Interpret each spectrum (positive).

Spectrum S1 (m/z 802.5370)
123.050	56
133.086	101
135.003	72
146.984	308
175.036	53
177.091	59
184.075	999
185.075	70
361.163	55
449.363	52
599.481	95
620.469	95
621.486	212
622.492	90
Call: Ion formula probably C46H77NO8P+. This scan alone may not settle the call. Eluted at 8.5 min.
Annotated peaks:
- 620.469: C40H62NO4+ loss of C6H15O4P
- 449.363: C28H49O4+
- 184.075: C12H10NO+
- 177.091: C11H13O2+
- 146.984: C4H4O4P+

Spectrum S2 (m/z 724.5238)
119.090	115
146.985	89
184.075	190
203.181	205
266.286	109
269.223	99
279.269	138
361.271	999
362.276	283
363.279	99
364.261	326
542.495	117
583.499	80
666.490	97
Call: Ion formula C41H75NO7P+; adduct and structure open. This scan alone may not settle the call. Eluted at 8.8 min.

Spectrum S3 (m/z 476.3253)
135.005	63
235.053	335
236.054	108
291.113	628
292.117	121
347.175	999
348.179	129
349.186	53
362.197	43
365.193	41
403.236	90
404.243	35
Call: Ion formula C30H42N3O2+; adduct and structure open. This scan alone may not settle the call. Eluted at 9.6 min.
Annotated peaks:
- 347.175: C22H23N2O2+ loss of C8H19N
- 291.113: C18H15N2O2+ loss of C12H27N
Candidates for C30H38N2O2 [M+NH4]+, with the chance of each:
- Elacestrant, CCNCCc1ccc(CN(CC)c2cc(OC)ccc2C2CCc3cc(O)ccc3C2)cc1: 0.12
- not listed: 0.88

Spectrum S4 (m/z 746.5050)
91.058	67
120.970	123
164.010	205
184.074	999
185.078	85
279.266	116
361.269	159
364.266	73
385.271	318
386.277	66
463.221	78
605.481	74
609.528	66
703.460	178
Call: Ion formula probably C43H73NO7P+. This scan alone may not settle the call. Eluted at 8.8 min.
Annotated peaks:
- 703.460: C40H66NO7P+•
- 609.528: C41H69O3+ loss of C2H4NO4P
- 385.271: C18H42O6P+
- 364.266: C25H34NO+
- 184.074: C5H15NO4P+
- 164.010: C4H7NO4P+
- 120.970: C2H2O4P+

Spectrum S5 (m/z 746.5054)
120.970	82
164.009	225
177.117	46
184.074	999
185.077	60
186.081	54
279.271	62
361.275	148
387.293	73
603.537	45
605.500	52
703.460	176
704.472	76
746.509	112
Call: Ion formula probably C43H73NO7P+. This scan alone may not settle the call. Eluted at 9.6 min.
Annotated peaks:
- 746.509: C43H73NO7P+ (precursor)
- 703.460: C40H66NO7P+•
- 603.537: C39H71O4+ loss of C4H2NO3P
- 361.275: C23H37O3+
- 184.074: C5H15NO4P+

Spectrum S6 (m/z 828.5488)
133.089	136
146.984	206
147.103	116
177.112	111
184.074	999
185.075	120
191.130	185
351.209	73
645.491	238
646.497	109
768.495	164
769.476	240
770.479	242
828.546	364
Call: Likely the lipid PC 40:9 (C48H78NO8P, [M+H]+). Eluted at 9.4 min.
Annotated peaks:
- 828.546: C48H79NO8P+ (precursor)
- 770.479: C44H69NO8P+ loss of C4H10
- 768.495: C45H71NO7P+ loss of C3H8O
- 645.491: C43H65O4+ loss of C5H14NO4P
- 351.209: C20H32O3P+
- 191.130: C12H17NO+•
- 184.074: C5H15NO4P+
- 146.984: C4H4O4P+

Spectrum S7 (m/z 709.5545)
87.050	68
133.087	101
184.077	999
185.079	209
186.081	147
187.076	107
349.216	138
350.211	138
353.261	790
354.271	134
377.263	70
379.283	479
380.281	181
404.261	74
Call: Small ions: 133.087 C6H13O3+. No formula scored well. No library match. Eluted at 8.3 min.

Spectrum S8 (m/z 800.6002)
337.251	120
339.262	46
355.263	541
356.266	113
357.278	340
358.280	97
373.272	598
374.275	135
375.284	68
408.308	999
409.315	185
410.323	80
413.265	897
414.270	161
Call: Ion formula probably C48H82NO8+. Eluted at 6.2 min.
Annotated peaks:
- 409.315: C21H45O7+
- 373.272: C24H37O3+
- 357.278: C24H37O2+
- 355.263: C24H35O2+
Candidates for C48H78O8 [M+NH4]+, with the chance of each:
- CC(CCC(=O)O)C1CCC2C3C(O)CC4CC(OC(=O)CCC(C)C5CCC6C7C(O)CC8CC(O)CCC8(C)C7CC(O)C56C)CCC4(C)C3CCC12C: 0.31
- CC(CCC(=O)OC1CCC2(C)C(C1)CC(O)C1C2CC(O)C2(C)C(C(C)CCC(=O)O)CCC12)C1CCC2C3C(O)CC4CC(O)CCC4(C)C3CCC12C: 0.11
- CC(CCC(=O)OC1CCC2(C)C(C1)CC(O)C1C2CC(O)C2(C)C(C(C)CCC(=O)O)CCC12)C1CCC2C3CCC4CC(O)CCC4(C)C3CC(O)C12C: 0.08
- not listed: 0.50

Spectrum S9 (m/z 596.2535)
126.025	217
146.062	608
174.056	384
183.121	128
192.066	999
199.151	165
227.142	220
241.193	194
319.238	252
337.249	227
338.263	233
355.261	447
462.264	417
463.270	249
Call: [M+H]+ of C26H45NO10S2; a weak lead is 3-Sulfocholyltaurine, CC(CCC(=O)NCCS(=O)(=O)O)C1CCC2C3C(O)CC4CC(OS(=O)(=O)O)CCC4(C)C3CC(O)C12C or something close to it. This scan alone may not settle the call. Eluted at 6.3 min.
Annotated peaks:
- 227.142: C16H19O+
- 199.151: C12H23S+
- 192.066: C10H10NO3+
- 183.121: C11H19S+
Candidates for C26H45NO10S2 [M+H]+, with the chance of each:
- 3-Sulfocholyltaurine, CC(CCC(=O)NCCS(=O)(=O)O)C1CCC2C3C(O)CC4CC(OS(=O)(=O)O)CCC4(C)C3CC(O)C12C: 0.32
- CC(CCC(=O)NCCS(=O)(=O)O)C1CCC2C3C(OS(=O)(=O)O)CC4CC(O)CCC4(C)C3CC(O)C12C: 0.08
- not listed: 0.60

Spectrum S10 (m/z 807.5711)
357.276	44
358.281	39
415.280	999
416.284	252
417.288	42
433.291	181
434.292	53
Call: Ion formula C48H80NaO8+; adduct and structure open. This scan alone may not settle the call. Eluted at 6.2 min.

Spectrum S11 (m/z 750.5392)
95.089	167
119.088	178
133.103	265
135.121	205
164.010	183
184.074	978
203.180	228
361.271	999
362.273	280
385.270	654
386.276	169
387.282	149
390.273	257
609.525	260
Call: Ion formula C43H77NO7P+; adduct and structure open. Eluted at 8.9 min.
Annotated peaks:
- 609.525: C41H69O3+ loss of C2H8NO4P
- 385.270: C18H42O6P+
- 203.180: C15H23+
- 184.074: C5H15NO4P+
- 164.010: C4H7NO4P+

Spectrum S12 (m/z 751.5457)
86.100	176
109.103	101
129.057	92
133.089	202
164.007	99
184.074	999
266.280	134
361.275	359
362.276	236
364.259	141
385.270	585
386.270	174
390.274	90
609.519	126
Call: Ion formula probably C43H77NO7P+. The selected precursor is its M+1 isotope peak. Eluted at 8.8 min.

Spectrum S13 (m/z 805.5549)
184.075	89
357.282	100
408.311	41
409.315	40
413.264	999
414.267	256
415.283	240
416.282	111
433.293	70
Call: Ion formula probably C48H78NaO8+. This ion alone may not settle the call. Eluted at 6.3 min.

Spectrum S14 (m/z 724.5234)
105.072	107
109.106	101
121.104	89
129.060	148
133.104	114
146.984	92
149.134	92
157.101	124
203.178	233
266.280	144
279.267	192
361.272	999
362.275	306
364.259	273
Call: Ion formula C41H75NO7P+; adduct and structure open. This scan alone may not settle the call. Eluted at 9.3 min.
Annotated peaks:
- 364.259: C22H36O4+•
- 361.272: C23H37O3+
- 279.267: C19H35O+
- 157.101: C12H13+
- 149.134: C11H17+
- 146.984: C4H4O4P+

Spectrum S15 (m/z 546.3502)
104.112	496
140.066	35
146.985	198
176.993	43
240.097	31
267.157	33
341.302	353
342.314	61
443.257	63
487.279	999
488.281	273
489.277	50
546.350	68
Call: A weak lead: LPC 18:0, C26H54NO7P, [M+Na]+. Eluted at 7.2 min.
Annotated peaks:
- 546.350: C26H54NNaO7P+ (precursor)
- 487.279: C23H45NaO7P+ loss of C3H9N
- 176.993: C3H7NaO5P+
- 146.985: C4H4O4P+

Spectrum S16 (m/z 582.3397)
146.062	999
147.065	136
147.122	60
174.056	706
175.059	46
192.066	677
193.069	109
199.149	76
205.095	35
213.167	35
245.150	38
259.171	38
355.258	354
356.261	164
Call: Ion formula C34H48NO7+; adduct and structure open. This scan alone may not settle the call. Eluted at 6.3 min.

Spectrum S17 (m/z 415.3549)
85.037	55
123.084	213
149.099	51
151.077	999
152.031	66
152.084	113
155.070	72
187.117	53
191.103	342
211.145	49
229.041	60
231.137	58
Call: Ion formula probably C28H47O2+. This scan alone may not settle the call. Much of the strong signal is not assigned to this ion. Eluted at 9.0 min.

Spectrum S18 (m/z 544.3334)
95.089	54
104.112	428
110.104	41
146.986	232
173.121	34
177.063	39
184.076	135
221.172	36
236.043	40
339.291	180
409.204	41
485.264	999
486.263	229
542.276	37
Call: C26H52NNaO7P+; most likely C26H52NO7P as [M+Na]+. No structure assigned. Eluted at 6.8 min.
Annotated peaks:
- 485.264: C23H43NaO7P+ loss of C3H9N
- 339.291: C21H39O3+
- 184.076: C12H10NO+

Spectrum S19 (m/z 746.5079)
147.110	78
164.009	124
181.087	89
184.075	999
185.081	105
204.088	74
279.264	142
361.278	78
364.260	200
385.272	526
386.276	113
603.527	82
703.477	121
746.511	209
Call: Ion formula probably C43H73NO7P+. Eluted at 8.8 min.

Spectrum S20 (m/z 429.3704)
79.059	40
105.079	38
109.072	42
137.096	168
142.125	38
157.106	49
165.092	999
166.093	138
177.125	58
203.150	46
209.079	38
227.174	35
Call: Ion formula probably C29H49O2+. This scan alone may not settle the call. Eluted at 9.3 min.

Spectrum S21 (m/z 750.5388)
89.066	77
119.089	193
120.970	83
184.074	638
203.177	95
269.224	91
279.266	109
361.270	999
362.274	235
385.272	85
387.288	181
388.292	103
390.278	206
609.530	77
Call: Ion formula C43H77NO7P+; adduct and structure open. Eluted at 9.4 min.

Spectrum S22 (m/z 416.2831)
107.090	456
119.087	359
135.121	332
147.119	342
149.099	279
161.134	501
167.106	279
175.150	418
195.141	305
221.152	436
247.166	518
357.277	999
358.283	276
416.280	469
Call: Ion formula probably C24H40NaO4+. The selected precursor is its M+1 isotope peak. Eluted at 6.2 min.

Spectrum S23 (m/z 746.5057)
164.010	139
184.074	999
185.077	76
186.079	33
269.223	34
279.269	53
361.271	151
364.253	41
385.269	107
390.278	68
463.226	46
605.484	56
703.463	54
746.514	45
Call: Ion formula probably C41H74NNaO7P+. Eluted at 9.1 min.
Annotated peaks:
- 746.514: C41H74NNaO7P+ (precursor)
- 361.271: C21H38NaO3+
- 279.269: C19H35O+

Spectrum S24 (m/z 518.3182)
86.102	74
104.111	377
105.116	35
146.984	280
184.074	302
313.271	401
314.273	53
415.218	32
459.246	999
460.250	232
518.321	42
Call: Ion formula C24H50NNaO7P+; adduct and structure open. This scan alone may not settle the call. Eluted at 6.6 min.

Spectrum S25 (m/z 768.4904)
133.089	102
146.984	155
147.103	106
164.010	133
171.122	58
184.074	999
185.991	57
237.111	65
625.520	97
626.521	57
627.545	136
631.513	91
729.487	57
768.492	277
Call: A weak lead: PE 40:9, C45H72NO8P, [M+H-H2O]+. Eluted at 9.4 min.
Annotated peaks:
- 768.492: C45H71NO7P+ (precursor)
- 729.487: C43H70O7P+ loss of C2HN
- 631.513: C43H67O3+ loss of C2H4NO4P
- 625.520: C41H69O4+ loss of C4H2NO3P
- 184.074: C5H15NO4P+
- 147.103: C7H15O3+
- 146.984: C4H4O4P+
- 133.089: C9H11N+•

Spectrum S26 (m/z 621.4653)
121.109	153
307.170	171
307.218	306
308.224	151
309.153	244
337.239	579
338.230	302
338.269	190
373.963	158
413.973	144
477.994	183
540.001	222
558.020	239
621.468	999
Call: Ion formula probably C35H66NaO7+. This scan alone may not settle the call. Much of the strong signal is not assigned to this ion. Eluted at 8.5 min.

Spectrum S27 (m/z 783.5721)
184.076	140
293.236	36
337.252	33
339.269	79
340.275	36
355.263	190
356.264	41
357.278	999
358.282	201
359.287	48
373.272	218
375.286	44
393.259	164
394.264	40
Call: Ion formula probably C44H81NO8P+. The selected precursor is its M+1 isotope peak. Eluted at 6.3 min.

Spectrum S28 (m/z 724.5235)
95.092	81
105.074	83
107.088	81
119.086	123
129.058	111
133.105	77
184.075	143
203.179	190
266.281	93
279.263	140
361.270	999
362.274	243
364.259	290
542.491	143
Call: Ion formula C41H75NO7P+; adduct and structure open. This scan alone may not settle the call. Eluted at 8.8 min.

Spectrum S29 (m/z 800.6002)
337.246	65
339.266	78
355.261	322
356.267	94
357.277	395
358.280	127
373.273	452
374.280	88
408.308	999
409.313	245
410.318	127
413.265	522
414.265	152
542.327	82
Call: Ion formula probably C48H82NO8+. Eluted at 6.3 min.
Annotated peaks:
- 414.265: C25H36NO4+
- 410.318: C28H42O2+•
- 373.273: C24H37O3+
- 357.277: C24H37O2+
Candidates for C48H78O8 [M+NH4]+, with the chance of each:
- CC(CCC(=O)O)C1CCC2C3C(O)CC4CC(OC(=O)CCC(C)C5CCC6C7C(O)CC8CC(O)CCC8(C)C7CC(O)C56C)CCC4(C)C3CCC12C: 0.31
- CC(CCC(=O)OC1CCC2(C)C(C1)CC(O)C1C2CC(O)C2(C)C(C(C)CCC(=O)O)CCC12)C1CCC2C3C(O)CC4CC(O)CCC4(C)C3CCC12C: 0.11
- CC(CCC(=O)OC1CCC2(C)C(C1)CC(O)C1C2CC(O)C2(C)C(C(C)CCC(=O)O)CCC12)C1CCC2C3CCC4CC(O)CCC4(C)C3CC(O)C12C: 0.08
- not listed: 0.50

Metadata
Organism: Mus musculus
Mass spectrometer: maXis 4G
Sample metadata: material: feces; extract: methanol-water (7:3); treatment: taurocholic acid gavage
Dataset: Bile acids gavage experiment
Keywords: bile acids, mice
MassIVE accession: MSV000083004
